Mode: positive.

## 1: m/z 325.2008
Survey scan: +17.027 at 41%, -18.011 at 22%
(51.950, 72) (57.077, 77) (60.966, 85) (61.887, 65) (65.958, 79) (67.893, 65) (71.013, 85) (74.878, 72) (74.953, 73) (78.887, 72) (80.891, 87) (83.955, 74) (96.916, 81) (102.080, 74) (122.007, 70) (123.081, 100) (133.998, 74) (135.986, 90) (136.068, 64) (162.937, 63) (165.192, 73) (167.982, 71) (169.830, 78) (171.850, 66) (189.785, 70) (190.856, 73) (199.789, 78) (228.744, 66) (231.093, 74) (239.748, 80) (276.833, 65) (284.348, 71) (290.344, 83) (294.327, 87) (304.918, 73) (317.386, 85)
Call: Tentative composition C18H29O5+. Much of the strong signal is not assigned to this ion. RT 448 s. Energy setting: 30.

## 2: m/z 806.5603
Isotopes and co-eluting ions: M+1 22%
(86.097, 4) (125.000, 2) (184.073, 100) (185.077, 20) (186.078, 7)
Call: Likely the lipid PC 38:7 (C46H78NO8P, [M+H]+). What was isolated is the M+2 isotope of that ion. (p = 0.79). RT 449 s. Energy setting: 30.

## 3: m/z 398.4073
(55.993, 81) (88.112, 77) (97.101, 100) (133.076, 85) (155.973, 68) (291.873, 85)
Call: Tentative composition C26H53O2+. What was isolated is the M+1 isotope of that ion. The spectrum may be mixed. RT 449 s. Energy setting: 30.

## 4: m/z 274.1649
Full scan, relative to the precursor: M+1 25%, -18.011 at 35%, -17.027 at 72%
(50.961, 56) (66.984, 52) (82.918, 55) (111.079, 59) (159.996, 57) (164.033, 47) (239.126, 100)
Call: Tentative composition C13H24NO5+. This scan alone may not settle the call. RT 450 s. Energy setting: 30.

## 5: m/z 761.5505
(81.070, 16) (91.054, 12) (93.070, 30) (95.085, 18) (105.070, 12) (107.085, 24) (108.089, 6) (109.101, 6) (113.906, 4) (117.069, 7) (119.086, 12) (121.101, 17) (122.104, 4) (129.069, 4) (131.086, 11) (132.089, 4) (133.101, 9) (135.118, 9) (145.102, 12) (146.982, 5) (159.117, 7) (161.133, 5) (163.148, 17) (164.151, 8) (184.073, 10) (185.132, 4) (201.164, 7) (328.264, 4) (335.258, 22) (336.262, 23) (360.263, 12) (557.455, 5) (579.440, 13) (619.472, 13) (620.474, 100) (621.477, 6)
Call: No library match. No confident formula. Low-mass fragments fit 163.148 C12H19+, 133.101 C10H13+, 121.101 C9H13+, 119.086 C9H11+, 109.101 C8H13+, 107.085 C8H11+, 105.070 C8H9+, 95.085 C7H11+, 93.070 C7H9+, 91.054 C7H7+, 81.070 C6H9+. The spectrum may be mixed. RT 451 s. Energy setting: 30.

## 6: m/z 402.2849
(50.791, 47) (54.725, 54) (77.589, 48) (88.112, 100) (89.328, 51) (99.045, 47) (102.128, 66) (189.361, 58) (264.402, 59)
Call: Tentative composition C21H40NO6+. Much of the strong signal is not assigned to this ion. The spectrum may be mixed. RT 452 s. Energy setting: 30.

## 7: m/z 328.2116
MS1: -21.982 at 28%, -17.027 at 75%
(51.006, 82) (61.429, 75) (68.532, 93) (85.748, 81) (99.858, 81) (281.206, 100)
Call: Tentative composition C17H30NO5+. This scan alone may not settle the call. Much of the strong signal is not assigned to this ion. RT 454 s. Energy setting: 30.

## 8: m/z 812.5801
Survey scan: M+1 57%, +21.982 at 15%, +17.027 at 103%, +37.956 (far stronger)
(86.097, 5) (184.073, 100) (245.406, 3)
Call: Tentative composition C45H83NO9P+. RT 456 s. Energy setting: 30.
Assigned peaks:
86.097 C5H12N+
184.073 C5H15NO4P+

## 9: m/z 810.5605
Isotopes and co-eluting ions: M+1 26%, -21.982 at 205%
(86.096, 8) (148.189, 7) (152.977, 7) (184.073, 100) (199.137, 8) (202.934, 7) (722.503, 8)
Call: Tentative composition C43H82NNaO9P+. Likely class: Glycerophospholipids. Another ion of the same compound would help confirm this. (p = 0.69). RT 457 s. Energy setting: 30.
Assigned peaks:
86.096 C5H12N+
202.934 C3HNaO7P+

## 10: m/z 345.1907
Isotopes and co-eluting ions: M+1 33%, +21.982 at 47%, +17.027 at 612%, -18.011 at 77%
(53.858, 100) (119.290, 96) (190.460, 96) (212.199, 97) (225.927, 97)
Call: Tentative composition C17H29O7+. Another ion of the same compound would help confirm this. Much of the strong signal is not assigned to this ion. RT 457 s. Energy setting: 30.

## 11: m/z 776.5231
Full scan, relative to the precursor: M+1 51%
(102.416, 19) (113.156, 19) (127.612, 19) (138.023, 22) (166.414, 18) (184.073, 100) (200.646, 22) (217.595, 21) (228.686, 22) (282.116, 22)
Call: Tentative composition C44H75NO8P+. (p = 0.72). RT 458 s. Energy setting: 30.
Assigned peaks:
184.073 C5H15NO4P+

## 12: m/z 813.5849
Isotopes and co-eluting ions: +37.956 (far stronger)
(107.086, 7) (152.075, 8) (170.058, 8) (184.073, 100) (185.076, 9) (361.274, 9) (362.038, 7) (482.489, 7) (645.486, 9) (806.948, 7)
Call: Tentative composition C45H83NO9P+. RT 458 s. Energy setting: 30.

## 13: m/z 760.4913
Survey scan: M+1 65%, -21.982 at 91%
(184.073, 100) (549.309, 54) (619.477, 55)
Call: Tentative composition C43H71NO8P+. RT 459 s. Energy setting: 30.

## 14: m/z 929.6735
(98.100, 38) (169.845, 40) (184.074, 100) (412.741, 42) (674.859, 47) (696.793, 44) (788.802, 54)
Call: Tentative composition C54H94N2O8P+. RT 460 s. Energy setting: 30.

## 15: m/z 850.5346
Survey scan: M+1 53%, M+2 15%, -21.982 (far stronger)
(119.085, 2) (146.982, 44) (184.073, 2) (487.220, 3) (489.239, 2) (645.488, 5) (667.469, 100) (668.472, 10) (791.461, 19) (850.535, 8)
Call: Likely formula C48H78NO8P ([M+Na]+, ion C48H78NNaO8P+). (p = 0.87). RT 461 s. Energy setting: 30.
Assigned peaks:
146.982 C2H5NaO4P+
791.461 C45H69NaO8P+
850.535 C48H78NNaO8P+ precursor

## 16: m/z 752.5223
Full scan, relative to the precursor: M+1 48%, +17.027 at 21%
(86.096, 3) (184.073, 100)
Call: Likely formula C42H74NO8P ([M+H]+, ion C42H75NO8P+). (p = 0.82). RT 461 s. Energy setting: 30.
Assigned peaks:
184.073 C5H15NO4P+

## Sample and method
Organism: Caenorhabditis elegans
MS platform: Thermo Orbitrap ID-X Tribrid
Study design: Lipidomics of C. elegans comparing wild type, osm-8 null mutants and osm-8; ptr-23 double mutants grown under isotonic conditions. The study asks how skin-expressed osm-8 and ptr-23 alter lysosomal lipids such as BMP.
Method: positive mode lipidomics, C18
Time: day 1 adult
Material: whole worms (day 1 adults)
Medium: NGM plates with OP50, 51 mM NaCl
Genotype: wild type
Project: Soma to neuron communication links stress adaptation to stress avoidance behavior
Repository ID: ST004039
